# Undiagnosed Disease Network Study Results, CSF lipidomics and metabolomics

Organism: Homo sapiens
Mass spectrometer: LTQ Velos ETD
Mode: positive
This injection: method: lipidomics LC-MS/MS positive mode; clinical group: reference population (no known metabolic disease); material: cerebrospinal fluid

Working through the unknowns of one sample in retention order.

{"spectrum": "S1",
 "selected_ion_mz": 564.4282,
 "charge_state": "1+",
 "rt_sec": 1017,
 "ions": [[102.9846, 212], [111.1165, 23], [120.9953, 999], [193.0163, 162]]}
C30H62NO6S+; most likely C30H58O6S as [M+NH4]+. No structure assigned.
Annotated peaks: 102.9846 = C3H3O2S+; 120.9953 = C3H5O3S+; 193.0163 = C6H9O5S+
Structure candidates for C30H58O6S [M+NH4]+, most likely first: 0.46 Propanoic acid, 3,3'-sulfonylbis-, didodecyl ester, CCCCCCCCCCCCOC(=O)CCS(=O)(=O)CCC(=O)OCCCCCCCCCCCC; 0.54 none of these

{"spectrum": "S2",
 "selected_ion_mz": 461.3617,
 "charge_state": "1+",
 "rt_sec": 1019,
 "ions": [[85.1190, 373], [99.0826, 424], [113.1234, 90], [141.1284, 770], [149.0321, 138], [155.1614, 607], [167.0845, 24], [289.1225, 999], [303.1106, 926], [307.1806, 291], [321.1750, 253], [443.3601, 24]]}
Best ion formula, uncertain: C29H49O4+. A better scan would help confirm this. Much of the strong signal is not assigned to this ion.

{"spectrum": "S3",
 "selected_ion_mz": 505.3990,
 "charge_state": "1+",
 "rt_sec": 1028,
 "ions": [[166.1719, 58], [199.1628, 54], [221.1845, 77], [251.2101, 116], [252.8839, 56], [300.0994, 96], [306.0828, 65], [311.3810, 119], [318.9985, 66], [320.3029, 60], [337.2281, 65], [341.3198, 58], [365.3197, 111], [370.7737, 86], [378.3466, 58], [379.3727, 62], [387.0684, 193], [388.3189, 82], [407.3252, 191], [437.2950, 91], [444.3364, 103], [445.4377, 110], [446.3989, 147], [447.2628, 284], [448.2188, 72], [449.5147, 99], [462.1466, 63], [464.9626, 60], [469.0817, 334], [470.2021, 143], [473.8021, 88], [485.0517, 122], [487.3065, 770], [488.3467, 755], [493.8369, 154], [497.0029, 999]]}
Best ion formula, uncertain: C30H53N2O4+. A better scan would help confirm this. Much of the strong signal is not assigned to this ion.

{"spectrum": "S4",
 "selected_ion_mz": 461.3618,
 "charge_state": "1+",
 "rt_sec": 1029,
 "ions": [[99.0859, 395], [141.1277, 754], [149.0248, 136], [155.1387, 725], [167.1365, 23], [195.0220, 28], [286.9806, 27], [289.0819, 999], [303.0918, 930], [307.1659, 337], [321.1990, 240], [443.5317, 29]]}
Best ion formula, uncertain: C29H49O4+. A better scan would help confirm this. Much of the strong signal is not assigned to this ion.

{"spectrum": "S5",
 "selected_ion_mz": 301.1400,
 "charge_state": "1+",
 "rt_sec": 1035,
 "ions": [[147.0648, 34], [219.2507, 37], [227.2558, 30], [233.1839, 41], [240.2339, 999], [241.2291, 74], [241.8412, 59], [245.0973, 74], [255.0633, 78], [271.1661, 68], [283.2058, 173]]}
The ion is C16H22NaO4+. This ion alone may not settle the call.

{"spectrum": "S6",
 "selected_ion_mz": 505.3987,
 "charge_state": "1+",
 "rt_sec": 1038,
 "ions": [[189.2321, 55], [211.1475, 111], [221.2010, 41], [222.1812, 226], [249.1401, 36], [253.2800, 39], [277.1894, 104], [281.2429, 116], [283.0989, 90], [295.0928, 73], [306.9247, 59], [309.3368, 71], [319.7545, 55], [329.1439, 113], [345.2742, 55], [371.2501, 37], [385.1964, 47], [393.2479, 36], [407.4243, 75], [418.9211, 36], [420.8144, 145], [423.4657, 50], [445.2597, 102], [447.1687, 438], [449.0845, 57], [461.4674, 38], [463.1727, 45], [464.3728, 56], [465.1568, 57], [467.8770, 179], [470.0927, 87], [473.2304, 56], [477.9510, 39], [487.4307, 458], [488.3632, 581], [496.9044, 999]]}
Best ion formula, uncertain: C30H53N2O4+. A better scan would help confirm this. Much of the strong signal is not assigned to this ion.

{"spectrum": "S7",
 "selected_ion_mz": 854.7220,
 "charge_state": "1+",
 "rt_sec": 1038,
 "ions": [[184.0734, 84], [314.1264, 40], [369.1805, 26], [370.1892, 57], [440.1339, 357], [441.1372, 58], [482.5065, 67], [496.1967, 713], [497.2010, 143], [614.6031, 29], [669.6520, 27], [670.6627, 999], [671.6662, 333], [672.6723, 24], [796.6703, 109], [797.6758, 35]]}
Best ion formula, uncertain: C54H96NO6+. A better scan would help confirm this.

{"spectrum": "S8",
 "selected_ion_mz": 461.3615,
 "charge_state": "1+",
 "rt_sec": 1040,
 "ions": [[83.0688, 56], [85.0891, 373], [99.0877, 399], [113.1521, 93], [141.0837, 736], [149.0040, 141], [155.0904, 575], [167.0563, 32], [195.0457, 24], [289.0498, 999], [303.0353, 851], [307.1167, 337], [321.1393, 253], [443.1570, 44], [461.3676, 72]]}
The ion is C29H49O4+. A better scan would help confirm this. Much of the strong signal is not assigned to this ion.

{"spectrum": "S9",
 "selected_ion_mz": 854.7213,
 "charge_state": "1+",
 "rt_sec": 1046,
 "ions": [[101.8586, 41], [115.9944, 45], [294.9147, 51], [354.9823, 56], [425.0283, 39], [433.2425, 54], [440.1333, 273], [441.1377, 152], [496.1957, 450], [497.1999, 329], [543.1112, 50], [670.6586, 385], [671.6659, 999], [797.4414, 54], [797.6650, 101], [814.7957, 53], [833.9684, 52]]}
Best ion formula, uncertain: C54H96NO6+. A better scan would help confirm this.

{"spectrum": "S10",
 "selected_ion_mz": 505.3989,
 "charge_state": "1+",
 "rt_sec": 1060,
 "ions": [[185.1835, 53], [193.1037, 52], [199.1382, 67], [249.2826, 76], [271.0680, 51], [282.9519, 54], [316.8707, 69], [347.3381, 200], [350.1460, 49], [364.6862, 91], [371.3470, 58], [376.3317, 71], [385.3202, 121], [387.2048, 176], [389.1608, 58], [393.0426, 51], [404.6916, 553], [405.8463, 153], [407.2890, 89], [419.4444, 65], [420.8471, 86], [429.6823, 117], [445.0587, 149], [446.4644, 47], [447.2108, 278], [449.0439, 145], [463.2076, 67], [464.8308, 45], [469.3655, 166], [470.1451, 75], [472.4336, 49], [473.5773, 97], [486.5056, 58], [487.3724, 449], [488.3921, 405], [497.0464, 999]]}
Best ion formula, uncertain: C30H53N2O4+. A better scan would help confirm this. Much of the strong signal is not assigned to this ion.

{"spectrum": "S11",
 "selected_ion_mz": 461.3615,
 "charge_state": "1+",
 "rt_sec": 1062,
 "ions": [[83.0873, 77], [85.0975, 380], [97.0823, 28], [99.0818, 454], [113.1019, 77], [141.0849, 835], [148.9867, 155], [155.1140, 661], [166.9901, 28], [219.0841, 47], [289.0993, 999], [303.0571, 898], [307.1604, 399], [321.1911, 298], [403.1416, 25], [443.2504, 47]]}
The ion is C29H49O4+. A better scan would help confirm this. Much of the strong signal is not assigned to this ion.

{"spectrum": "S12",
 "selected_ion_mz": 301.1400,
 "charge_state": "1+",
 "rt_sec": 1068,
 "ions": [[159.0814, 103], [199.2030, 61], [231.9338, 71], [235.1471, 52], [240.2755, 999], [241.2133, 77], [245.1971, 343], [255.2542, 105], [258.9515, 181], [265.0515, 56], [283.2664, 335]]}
Best ion formula, uncertain: C16H22NaO4+. A better scan would help confirm this.

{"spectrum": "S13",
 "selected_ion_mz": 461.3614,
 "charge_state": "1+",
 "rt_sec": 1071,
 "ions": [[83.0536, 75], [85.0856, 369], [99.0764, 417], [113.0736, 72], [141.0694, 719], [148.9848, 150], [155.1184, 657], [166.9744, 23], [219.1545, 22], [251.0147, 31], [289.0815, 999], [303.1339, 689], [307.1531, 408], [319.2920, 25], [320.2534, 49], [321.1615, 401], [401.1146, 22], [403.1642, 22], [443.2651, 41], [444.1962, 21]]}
Best ion formula, uncertain: C29H49O4+. A better scan would help confirm this. Much of the strong signal is not assigned to this ion.

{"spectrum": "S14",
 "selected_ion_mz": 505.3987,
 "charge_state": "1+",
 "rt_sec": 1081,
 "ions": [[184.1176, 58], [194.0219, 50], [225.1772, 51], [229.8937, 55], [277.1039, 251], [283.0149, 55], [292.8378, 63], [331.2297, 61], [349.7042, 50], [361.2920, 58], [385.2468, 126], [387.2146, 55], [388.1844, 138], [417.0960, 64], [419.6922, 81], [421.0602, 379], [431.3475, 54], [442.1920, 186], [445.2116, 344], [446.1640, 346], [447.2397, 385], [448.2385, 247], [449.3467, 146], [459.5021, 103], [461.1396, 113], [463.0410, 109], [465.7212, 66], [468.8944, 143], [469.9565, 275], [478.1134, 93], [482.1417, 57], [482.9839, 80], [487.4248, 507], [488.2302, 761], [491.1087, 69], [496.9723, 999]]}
Best ion formula, uncertain: C30H53N2O4+. A better scan would help confirm this. Much of the strong signal is not assigned to this ion.

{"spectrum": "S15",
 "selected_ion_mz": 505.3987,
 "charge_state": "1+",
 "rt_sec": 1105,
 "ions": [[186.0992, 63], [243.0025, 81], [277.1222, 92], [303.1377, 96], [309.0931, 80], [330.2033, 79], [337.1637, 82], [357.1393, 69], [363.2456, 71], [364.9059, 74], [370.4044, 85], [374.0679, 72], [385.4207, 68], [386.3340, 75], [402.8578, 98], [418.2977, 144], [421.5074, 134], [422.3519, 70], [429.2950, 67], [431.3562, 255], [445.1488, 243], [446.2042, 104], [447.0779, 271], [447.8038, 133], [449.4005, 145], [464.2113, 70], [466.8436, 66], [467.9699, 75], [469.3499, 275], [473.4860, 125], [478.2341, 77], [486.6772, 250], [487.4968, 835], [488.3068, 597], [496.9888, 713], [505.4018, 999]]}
Best ion formula, uncertain: C30H53N2O4+. A better scan would help confirm this. Much of the strong signal is not assigned to this ion.
